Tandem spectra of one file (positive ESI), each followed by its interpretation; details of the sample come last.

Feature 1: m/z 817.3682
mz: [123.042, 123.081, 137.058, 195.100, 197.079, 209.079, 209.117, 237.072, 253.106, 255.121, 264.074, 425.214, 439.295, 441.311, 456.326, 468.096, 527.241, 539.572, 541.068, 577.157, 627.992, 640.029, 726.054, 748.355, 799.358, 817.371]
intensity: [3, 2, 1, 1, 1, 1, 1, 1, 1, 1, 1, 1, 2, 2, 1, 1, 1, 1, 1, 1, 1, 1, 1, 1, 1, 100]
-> Losses from the precursor: H2O to 799.358. RT = 487 s

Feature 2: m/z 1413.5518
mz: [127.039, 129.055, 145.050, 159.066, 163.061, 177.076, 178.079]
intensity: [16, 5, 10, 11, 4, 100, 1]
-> By mass alone: 129.055 C6H9O3+, 127.039 C6H7O3+. RT = 157 s

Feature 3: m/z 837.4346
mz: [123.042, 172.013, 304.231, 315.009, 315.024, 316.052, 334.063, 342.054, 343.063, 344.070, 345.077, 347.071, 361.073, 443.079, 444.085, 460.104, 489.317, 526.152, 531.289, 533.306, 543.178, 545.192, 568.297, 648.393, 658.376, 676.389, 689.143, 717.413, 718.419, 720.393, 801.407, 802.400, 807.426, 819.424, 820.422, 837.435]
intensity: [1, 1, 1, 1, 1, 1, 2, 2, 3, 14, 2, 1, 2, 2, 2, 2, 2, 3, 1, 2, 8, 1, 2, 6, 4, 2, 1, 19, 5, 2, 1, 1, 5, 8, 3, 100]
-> Losses from the precursor: H2O to 819.424, CH2O to 807.426. RT = 516 s

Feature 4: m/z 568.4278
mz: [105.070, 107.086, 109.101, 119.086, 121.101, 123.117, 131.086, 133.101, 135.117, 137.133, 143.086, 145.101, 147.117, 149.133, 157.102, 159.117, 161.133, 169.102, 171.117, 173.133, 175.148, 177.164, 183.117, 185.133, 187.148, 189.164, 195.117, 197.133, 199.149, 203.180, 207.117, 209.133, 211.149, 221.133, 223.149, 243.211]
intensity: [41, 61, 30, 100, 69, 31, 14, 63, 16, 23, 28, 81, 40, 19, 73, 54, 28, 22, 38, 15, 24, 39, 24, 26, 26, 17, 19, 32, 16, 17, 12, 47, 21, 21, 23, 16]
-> By mass alone: 173.133 C13H17+, 171.117 C13H15+, 169.102 C13H13+, 161.133 C12H17+, 159.117 C12H15+, 157.102 C12H13+, 149.133 C11H17+, 147.117 C11H15+, 145.101 C11H13+, 143.086 C11H11+, 137.133 C10H17+, 135.117 C10H15+, 133.101 C10H13+, 131.086 C10H11+, 123.117 C9H15+, 121.101 C9H13+, 119.086 C9H11+, 109.101 C8H13+, 107.086 C8H11+, 105.070 C8H9+. Ranked ion formulas (unconfirmed): C36H59NO2P+ (score 0.14, explains 100%). RT = 556 s

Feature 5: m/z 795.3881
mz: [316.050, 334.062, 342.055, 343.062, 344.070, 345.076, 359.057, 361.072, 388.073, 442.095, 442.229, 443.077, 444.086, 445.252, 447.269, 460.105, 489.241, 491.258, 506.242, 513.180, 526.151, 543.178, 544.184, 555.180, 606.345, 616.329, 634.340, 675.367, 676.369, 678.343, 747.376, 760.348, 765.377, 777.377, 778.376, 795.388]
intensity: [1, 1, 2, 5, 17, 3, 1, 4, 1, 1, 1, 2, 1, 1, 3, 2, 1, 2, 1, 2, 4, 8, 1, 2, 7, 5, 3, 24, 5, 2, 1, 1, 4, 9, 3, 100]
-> Losses from the precursor: H2O to 777.377, CH2O to 765.377. RT = 486 s

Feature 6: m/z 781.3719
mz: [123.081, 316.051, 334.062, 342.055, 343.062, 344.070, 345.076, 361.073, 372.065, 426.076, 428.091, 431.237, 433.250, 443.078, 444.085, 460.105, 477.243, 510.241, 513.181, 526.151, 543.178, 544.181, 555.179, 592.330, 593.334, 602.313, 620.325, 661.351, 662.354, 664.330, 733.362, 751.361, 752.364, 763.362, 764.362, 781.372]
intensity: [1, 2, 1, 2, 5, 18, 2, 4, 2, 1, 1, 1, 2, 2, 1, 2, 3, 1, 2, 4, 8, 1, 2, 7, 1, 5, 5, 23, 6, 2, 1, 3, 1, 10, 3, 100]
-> Losses from the precursor: H2O to 763.362, CH2O to 751.361. RT = 479 s

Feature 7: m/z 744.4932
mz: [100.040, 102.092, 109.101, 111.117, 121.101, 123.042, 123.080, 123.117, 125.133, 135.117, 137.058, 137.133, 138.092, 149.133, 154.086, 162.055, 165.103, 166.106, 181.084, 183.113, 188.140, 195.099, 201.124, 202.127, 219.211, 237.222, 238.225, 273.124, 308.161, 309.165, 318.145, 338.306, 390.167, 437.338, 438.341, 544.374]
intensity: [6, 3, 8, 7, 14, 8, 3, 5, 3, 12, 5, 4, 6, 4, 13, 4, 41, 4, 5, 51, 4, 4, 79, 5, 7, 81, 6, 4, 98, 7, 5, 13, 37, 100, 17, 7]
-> Likely Nocardichelin A, CCCCCCCCCCCCCC=CC(=O)N(O)CCCCCNC(=O)CCC(=O)N(O)CCCCCNC(=O)C1COC(c2ccccc2O)=N1 or a close isomer (C40H65N5O8, [M+H]+). RT = 492 s.
Candidates for C40H65N5O8 [M+H]+, with the chance of each: Nocardichelin A, CCCCCCCCCCCCCC=CC(=O)N(O)CCCCCNC(=O)CCC(=O)N(O)CCCCCNC(=O)C1COC(c2ccccc2O)=N1: 71% | not listed: 29%
Peak formulas, by exact mass: 100.040 = C4H6NO2+ | 109.101 = C8H13+ | 111.117 = C8H15+ | 121.101 = C9H13+ | 123.117 = C9H15+ | 135.117 = C10H15+ | 138.092 = C8H12NO+ | 149.133 = C11H17+ | 154.086 = C8H12NO2+ | 162.055 = C9H8NO2+ | 165.103 = C9H13N2O+ | 183.113 = C9H15N2O2+ | 201.124 = C9H17N2O3+ | 219.211 = C16H27+ | 237.222 = C16H29O+ | 308.161 = C15H22N3O4+ | 318.145 = C16H20N3O4+ | 338.306 = C21H40NO2+ | 390.167 = C19H24N3O6+ | 437.338 = C25H45N2O4+ | 544.374 = C31H50N3O5+

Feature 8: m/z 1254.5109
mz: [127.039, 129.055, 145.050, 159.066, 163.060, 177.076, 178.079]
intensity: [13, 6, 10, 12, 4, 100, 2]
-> By mass alone: 129.055 C6H9O3+, 127.039 C6H7O3+. RT = 151 s

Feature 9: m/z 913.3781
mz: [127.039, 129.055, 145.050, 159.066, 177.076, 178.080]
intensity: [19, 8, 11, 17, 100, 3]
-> By mass alone: 129.055 C6H9O3+, 127.039 C6H7O3+. RT = 152 s

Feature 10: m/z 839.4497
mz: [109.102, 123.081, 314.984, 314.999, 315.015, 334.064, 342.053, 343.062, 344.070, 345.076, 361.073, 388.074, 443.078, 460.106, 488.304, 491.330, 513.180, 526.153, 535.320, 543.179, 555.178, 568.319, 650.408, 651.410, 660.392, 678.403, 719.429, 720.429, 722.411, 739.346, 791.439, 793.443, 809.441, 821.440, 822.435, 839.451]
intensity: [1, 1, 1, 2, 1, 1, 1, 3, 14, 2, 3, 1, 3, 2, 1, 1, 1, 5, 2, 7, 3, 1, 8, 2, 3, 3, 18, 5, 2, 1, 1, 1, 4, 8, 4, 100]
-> Losses from the precursor: H2O to 821.440, CH2O to 809.441. By mass alone: 109.102 C8H13+. RT = 527 s

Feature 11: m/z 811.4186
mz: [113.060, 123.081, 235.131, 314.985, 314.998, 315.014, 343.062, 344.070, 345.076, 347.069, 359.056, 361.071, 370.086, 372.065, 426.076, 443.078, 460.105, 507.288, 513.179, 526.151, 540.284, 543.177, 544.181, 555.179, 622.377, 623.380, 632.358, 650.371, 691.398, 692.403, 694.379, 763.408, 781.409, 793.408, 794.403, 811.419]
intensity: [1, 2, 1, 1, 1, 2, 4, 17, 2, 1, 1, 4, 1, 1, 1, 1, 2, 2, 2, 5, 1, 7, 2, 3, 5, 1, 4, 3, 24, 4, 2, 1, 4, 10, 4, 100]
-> Losses from the precursor: H2O to 793.408, CH2O to 781.409. RT = 512 s

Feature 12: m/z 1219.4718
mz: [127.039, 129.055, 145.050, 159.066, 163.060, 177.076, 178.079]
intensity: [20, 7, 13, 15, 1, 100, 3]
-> By mass alone: 129.055 C6H9O3+, 127.039 C6H7O3+. RT = 161 s

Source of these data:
Organism: Streptomyces sp.
Mass spectrometer: Q Exactive
Study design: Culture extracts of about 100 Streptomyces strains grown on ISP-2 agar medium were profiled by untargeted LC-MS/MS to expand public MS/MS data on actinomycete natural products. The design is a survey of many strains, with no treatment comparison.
Material: culture extract
Method: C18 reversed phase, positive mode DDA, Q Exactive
Extract: methanol
Time: 14 days
Medium: ISP-2 agar
Title: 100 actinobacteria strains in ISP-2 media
